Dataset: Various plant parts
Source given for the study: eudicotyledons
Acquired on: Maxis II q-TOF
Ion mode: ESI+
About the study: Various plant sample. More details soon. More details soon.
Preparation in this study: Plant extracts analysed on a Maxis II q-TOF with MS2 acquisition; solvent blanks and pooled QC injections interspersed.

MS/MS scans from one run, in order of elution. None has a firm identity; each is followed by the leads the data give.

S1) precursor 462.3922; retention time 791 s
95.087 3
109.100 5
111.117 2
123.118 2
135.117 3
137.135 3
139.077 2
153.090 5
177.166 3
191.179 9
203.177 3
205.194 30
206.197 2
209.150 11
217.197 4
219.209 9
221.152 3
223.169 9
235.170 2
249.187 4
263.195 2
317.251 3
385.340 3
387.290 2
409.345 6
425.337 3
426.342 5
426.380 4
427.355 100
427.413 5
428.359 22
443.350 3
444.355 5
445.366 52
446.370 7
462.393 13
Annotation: Tentative formulas, best first: C29H52NO3+ 0.87. Assuming C29H52NO3+: fragment formulas: 445.366 C29H49O3+, 427.355 C29H47O2+, 409.345 C29H45O+, 223.169 C14H23O2+, 219.209 C16H27+, 217.197 C16H25+, 205.194 C15H25+, 153.090 C9H13O2+, 109.100 C8H13+. Losses from the precursor: NH3 to 445.366, H2O + NH3 to 427.355.

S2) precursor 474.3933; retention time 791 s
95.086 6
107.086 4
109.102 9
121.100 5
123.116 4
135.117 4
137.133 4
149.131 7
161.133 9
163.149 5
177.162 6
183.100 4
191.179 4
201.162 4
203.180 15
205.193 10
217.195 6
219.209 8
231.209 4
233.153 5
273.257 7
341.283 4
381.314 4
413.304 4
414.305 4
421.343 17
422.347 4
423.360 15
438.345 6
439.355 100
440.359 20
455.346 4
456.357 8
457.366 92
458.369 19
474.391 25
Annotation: Ion formula C30H52NO3+; adduct and structure open. A better scan would help confirm this.
Peak assignments: 95.086: C7H11+ | 109.102: C8H13+ | 177.162: C13H21+ | 183.100: C10H15O3+ | 201.162: C15H21+ | 205.193: C15H25+ | 217.195: C16H25+ | 219.209: C16H27+ | 233.153: C15H21O2+ | 273.257: C20H33+ | 381.314: C27H41O+ (loss of C3H11NO2) | 421.343: C30H45O+ (loss of 2 H2O + NH3) | 439.355: C30H47O2+ (loss of H2O + NH3) | 457.366: C30H49O3+ (loss of NH3) | 474.391: C30H52NO3+ (precursor)

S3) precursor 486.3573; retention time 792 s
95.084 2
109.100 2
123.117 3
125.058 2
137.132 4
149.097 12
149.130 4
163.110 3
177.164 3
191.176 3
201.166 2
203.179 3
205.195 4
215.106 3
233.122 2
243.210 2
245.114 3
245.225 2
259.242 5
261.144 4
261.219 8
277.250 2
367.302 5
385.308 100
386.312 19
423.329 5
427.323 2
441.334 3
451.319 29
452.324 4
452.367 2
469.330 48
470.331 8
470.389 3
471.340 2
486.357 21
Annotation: Ion C30H48NO4+, likely [M+NH4]+ of C30H44O4; structure open.
Peak assignments: 149.097: C10H13O+ | 259.242: C19H31+ | 261.219: C18H29O+ | 367.302: C26H39O+ | 385.308: C26H41O2+ | 423.329: C29H43O2+ (loss of CH5NO2) | 451.319: C30H43O3+ (loss of H2O + NH3) | 469.330: C30H45O4+ (loss of NH3) | 486.357: C30H48NO4+ (precursor)

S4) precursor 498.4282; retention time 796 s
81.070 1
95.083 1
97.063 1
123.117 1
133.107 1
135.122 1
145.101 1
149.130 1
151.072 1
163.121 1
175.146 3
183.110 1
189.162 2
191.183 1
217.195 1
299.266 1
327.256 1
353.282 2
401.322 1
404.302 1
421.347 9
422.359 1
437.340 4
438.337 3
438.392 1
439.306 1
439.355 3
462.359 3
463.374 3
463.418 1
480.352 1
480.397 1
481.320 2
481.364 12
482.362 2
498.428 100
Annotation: Losses from the precursor: C3H9N to 439.355.

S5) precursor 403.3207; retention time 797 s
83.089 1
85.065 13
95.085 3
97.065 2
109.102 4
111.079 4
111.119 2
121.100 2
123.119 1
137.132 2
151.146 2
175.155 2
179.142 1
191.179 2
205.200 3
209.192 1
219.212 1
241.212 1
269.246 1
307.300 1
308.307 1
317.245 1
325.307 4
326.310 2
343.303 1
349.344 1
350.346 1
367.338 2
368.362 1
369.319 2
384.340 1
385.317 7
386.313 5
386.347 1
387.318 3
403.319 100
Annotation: Ion formula probably C26H43O3+.
Peak assignments: 85.065: C5H9O+ | 95.085: C7H11+ | 97.065: C6H9O+ | 109.102: C8H13+ | 111.079: C7H11O+ | 137.132: C10H17+ | 179.142: C12H19O+ | 209.192: C14H25O+ | 219.212: C16H27+ | 269.246: C17H33O2+ | 307.300: C21H39O+ (loss of C5H4O2) | 317.245: C21H33O2+ (loss of C5H10O) | 343.303: C24H39O+ (loss of C2H4O2) | 403.319: C26H43O3+ (precursor)

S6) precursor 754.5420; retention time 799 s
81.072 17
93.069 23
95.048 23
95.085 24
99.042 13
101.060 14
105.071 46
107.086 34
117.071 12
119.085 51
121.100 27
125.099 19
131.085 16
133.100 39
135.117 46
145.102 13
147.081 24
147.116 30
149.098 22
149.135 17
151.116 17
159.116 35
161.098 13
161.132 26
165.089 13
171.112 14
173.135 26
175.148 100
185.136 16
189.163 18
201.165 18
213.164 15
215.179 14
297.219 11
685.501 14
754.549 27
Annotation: Tentative formulas, best first: C42H76NO10+ 0.11. Low-mass fragments fit 107.086 C8H11+.

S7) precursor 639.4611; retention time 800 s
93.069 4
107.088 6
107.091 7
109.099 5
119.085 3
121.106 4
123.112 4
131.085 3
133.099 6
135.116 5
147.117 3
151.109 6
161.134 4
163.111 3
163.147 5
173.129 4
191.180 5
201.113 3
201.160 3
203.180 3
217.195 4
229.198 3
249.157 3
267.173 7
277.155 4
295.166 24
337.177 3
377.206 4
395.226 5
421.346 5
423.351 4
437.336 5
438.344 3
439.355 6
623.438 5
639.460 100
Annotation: Ion formula probably C40H63O6+. This ion alone may not settle the call.
Peak assignments: 93.069: C7H9+ | 119.085: C9H11+ | 131.085: C10H11+ | 133.099: C10H13+ | 147.117: C11H15+ | 163.111: C11H15O+ | 201.113: C10H17O4+ | 217.195: C16H25+ | 267.173: C19H23O+ | 277.155: C20H21O+ | 295.166: C20H23O2+ | 337.177: C22H25O3+ | 421.346: C30H45O+ | 423.351: C26H47O4+ | 437.336: C30H45O2+ | 439.355: C30H47O2+ | 639.460: C40H63O6+ (precursor)

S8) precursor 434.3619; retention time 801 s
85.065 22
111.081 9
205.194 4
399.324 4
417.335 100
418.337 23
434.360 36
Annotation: Ion formula probably C27H48NO3+.
Peak assignments: 85.065: C5H9O+ | 111.081: C7H11O+ | 417.335: C27H45O3+ (loss of NH3) | 434.360: C27H48NO3+ (precursor)

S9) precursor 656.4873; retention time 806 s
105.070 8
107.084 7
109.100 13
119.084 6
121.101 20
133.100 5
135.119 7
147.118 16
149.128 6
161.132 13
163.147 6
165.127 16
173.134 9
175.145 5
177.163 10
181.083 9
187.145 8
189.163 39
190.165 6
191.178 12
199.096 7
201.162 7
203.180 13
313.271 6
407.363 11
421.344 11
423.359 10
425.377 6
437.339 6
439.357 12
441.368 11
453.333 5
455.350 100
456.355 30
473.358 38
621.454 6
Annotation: Ion C40H66NO6+, likely [M+NH4]+ of C40H62O6; structure open.
Peak assignments: 105.070: C8H9+ | 107.084: C8H11+ | 109.100: C8H13+ | 119.084: C9H11+ | 133.100: C10H13+ | 147.118: C11H15+ | 165.127: C11H17O+ | 177.163: C13H21+ | 199.096: C10H15O4+ | 201.162: C15H21+ | 313.271: C19H37O3+ | 407.363: C30H47+ | 421.344: C30H45O+ | 423.359: C30H47O+ | 425.377: C30H49O+ | 437.339: C30H45O2+ | 439.357: C30H47O2+ | 441.368: C30H49O2+ | 453.333: C30H45O3+ | 455.350: C30H47O3+ | 473.358: C30H49O4+ | 621.454: C40H61O5+ (loss of H2O + NH3)

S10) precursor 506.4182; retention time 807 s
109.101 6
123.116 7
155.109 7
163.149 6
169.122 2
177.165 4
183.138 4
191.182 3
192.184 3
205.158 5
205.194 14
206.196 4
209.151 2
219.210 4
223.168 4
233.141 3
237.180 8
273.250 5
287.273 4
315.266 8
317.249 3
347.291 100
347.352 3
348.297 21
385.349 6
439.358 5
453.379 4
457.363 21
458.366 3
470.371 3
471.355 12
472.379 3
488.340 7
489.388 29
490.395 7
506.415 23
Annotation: Losses from the precursor: NH3 to 489.388.

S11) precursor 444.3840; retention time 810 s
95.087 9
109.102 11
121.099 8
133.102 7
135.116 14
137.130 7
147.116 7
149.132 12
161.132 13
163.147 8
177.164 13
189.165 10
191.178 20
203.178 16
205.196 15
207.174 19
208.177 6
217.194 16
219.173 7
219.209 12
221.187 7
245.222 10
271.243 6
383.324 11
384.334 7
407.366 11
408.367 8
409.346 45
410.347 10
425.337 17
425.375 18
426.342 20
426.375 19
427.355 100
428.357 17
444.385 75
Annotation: Ion C29H50NO2+, likely [M+NH4]+ of C29H46O2; structure open. A better scan would help confirm this.
Peak assignments: 95.087: C7H11+ | 109.102: C8H13+ | 133.102: C10H13+ | 137.130: C10H17+ | 147.116: C11H15+ | 177.164: C13H21+ | 205.196: C15H25+ | 207.174: C14H23O+ | 217.194: C16H25+ | 219.173: C15H23O+ | 219.209: C16H27+ | 221.187: C15H25O+ | 271.243: C20H31+ | 409.346: C29H45O+ (loss of H2O + NH3) | 426.375: C29H48NO+ (loss of H2O) | 427.355: C29H47O2+ (loss of NH3) | 444.385: C29H50NO2+ (precursor)

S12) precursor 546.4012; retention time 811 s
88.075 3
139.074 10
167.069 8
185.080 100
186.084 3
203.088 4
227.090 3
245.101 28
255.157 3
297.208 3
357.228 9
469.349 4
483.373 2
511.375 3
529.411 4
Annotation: Ion C29H56NO8+, likely [M+NH4]+ of C29H52O8; structure open.
Peak assignments: 139.074: C8H11O2+ | 167.069: C9H11O3+ | 185.080: C9H13O4+ | 245.101: C11H17O6+ | 357.228: C19H33O6+

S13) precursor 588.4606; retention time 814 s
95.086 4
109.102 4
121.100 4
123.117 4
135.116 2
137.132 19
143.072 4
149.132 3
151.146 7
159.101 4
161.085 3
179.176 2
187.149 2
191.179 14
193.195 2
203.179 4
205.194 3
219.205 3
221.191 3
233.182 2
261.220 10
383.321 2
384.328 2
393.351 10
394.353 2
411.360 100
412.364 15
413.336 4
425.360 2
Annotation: Ion formula probably C36H62NO5+.
Possible structures for C36H58O5 [M+NH4]+ (probability): CC1CCC2(C(=O)OCOC(=O)C(C)(C)C)CCC3(C)C(=CCC4C5(C)CCC(O)C(C)(C)C5CCC43C)C2C1C 30% | CC1CCC2(C(=O)OCC(=O)OC(C)(C)C)CCC3(C)C(=CCC4C5(C)CCC(O)C(C)(C)C5CCC43C)C2C1C 18% | other 52%
Peak assignments: 95.086: C7H11+ | 137.132: C10H17+ | 151.146: C11H19+ | 261.220: C18H29O+ | 393.351: C29H45+ | 411.360: C29H47O+ | 413.336: C28H45O2+

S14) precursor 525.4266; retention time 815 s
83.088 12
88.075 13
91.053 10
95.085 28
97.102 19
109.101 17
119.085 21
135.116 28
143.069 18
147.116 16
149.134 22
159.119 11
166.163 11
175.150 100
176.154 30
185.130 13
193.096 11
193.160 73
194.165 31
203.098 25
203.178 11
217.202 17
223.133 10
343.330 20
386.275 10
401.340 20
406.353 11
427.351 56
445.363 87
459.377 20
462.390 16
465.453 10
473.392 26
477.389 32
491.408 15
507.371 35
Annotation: Low-mass fragments fit 97.102 C7H13+, 88.075 C4H10NO+.

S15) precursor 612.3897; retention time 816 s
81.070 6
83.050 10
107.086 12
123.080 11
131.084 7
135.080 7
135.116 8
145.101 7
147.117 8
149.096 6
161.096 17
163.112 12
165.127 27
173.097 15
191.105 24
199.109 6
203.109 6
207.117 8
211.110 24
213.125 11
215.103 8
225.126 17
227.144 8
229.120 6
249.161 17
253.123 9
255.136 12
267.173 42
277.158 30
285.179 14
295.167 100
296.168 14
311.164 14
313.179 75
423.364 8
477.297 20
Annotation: Tentative formulas, best first: C36H54NO7+ 0.21. Low-mass fragments fit 107.086 C8H11+.
